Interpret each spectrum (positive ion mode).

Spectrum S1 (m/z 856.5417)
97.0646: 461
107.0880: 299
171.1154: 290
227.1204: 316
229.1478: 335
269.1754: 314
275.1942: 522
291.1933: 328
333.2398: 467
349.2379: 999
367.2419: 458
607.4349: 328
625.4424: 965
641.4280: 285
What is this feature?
Small ions: 171.1154 C13H15+, 97.0646 C6H9O+. Formula: undetermined. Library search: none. Retention 7.7 min.

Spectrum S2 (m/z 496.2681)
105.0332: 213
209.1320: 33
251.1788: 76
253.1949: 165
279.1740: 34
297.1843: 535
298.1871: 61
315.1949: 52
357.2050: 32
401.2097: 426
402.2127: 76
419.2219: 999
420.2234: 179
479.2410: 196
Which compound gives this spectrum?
Likely formula C29H34O6 ([M+NH4]+, ion C29H38NO6+). Retention 7.6 min.

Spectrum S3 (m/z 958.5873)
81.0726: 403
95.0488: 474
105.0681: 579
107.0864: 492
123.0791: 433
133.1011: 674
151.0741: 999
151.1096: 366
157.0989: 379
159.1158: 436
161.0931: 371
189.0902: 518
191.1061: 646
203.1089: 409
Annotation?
Small ions: 159.1158 C12H15+, 95.0488 C6H7O+. Formula: undetermined. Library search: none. Retention 7.7 min.

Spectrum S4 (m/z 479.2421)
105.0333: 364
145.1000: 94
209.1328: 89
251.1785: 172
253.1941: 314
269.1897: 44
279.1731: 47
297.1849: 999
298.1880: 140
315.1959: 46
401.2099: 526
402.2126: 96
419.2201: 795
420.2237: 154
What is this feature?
The ion is C29H35O6+. Estimated probability 0.99. Retention 7.6 min.
Annotated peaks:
  419.2201 = C27H31O4+ loss of C2H4O2
  401.2099 = C27H29O3+ loss of C2H6O3
  279.1731 = C20H23O+
  253.1941 = C19H25+
  251.1785 = C19H23+
  145.1000 = C11H13+
  105.0333 = C7H5O+

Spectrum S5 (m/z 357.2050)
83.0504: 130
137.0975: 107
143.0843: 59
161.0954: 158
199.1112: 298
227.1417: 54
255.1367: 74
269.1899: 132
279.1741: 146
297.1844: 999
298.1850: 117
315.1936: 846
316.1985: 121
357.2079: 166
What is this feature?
The ion is C22H29O4+. Retention 7.5 min.

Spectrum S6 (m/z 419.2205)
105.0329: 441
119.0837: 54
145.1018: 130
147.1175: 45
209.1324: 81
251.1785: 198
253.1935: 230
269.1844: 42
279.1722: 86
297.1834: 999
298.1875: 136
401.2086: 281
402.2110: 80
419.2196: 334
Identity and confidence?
Mass differences fit H2O to 401.2086. Small ions: 119.0837 C9H11+. Formula: undetermined. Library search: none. Retention 7.6 min.

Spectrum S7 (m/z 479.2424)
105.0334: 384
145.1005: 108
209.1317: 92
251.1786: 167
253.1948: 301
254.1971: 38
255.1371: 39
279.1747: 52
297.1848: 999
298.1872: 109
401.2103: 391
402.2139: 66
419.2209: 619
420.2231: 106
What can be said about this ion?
The ion is C29H35O6+. Retention 7.6 min.

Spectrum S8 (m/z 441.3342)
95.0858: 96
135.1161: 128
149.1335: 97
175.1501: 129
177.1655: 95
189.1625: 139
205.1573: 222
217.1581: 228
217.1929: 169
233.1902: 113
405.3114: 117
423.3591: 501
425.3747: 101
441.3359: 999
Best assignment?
Mass differences fit 2 H2O to 405.3114. Formula: undetermined. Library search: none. Retention 7.7 min.

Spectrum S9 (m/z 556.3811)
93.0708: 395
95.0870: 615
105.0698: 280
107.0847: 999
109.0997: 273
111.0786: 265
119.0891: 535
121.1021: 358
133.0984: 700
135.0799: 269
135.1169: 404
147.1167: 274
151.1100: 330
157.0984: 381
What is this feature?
Small ions: 135.0799 C9H11O+, 109.0997 C8H13+, 107.0847 C8H11+, 105.0698 C8H9+. Formula: undetermined. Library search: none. Retention 7.6 min.

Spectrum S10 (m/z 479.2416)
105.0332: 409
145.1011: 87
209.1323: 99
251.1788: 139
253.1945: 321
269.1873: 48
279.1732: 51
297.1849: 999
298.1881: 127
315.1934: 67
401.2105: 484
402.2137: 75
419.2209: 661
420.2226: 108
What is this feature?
The ion is C29H35O6+. Retention 7.5 min.

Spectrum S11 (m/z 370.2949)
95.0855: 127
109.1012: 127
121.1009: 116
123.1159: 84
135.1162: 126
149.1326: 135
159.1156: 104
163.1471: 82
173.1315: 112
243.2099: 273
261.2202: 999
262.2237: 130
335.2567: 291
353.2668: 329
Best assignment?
Likely formula C21H36O4 ([M+NH4]+, ion C21H40NO4+). Estimated probability 1.00. Retention 7.7 min.
Annotated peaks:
  353.2668 = C21H37O4+ loss of NH3
  335.2567 = C21H35O3+ loss of H2O + NH3
  261.2202 = C18H29O+
  243.2099 = C18H27+
  173.1315 = C13H17+
  163.1471 = C12H19+
  159.1156 = C12H15+
  123.1159 = C9H15+
  109.1012 = C8H13+
  95.0855 = C7H11+

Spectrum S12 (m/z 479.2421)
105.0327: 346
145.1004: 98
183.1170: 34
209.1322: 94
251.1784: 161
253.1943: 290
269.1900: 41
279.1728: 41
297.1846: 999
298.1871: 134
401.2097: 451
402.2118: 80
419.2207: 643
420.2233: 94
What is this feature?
The ion is C29H35O6+. Estimated probability 0.99. Retention 7.6 min.
Annotated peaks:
  419.2207 = C27H31O4+ loss of C2H4O2
  401.2097 = C27H29O3+ loss of C2H6O3
  279.1728 = C20H23O+
  253.1943 = C19H25+
  251.1784 = C19H23+
  145.1004 = C11H13+
  105.0327 = C7H5O+

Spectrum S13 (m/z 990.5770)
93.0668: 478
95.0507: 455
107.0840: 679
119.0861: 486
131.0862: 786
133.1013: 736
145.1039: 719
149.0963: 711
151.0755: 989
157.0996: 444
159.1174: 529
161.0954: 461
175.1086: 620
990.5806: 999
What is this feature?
Small ions: 157.0996 C12H13+, 107.0840 C8H11+. Formula: undetermined. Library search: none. Retention 7.7 min.

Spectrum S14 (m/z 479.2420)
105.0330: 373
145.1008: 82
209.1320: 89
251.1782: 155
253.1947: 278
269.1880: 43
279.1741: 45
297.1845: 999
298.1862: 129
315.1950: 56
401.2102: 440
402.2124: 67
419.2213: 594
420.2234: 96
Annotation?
The ion is C29H35O6+. Retention 7.6 min.

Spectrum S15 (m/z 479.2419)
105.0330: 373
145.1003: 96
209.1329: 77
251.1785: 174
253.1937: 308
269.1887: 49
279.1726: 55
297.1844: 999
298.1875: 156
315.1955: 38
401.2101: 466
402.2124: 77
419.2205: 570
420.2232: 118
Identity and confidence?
The ion is C29H35O6+. Estimated probability 0.99. Retention 7.6 min.
Annotated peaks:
  419.2205 = C27H31O4+ loss of C2H4O2
  401.2101 = C27H29O3+ loss of C2H6O3
  279.1726 = C20H23O+
  269.1887 = C19H25O+
  253.1937 = C19H25+
  251.1785 = C19H23+
  145.1003 = C11H13+
  105.0330 = C7H5O+

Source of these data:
Source: Euphorbia lagascae
Instrument: maXis
Sample metadata: setting: botanical garden greenhouse; extract: ethyl acetate then acetonitrile; method: LC-MS/MS reverse phase C18, ESI positive, qTOF maXis II; material: whole plant, pooled specimens
Dataset: Metabolomic profiles of 43 Euphorbia species
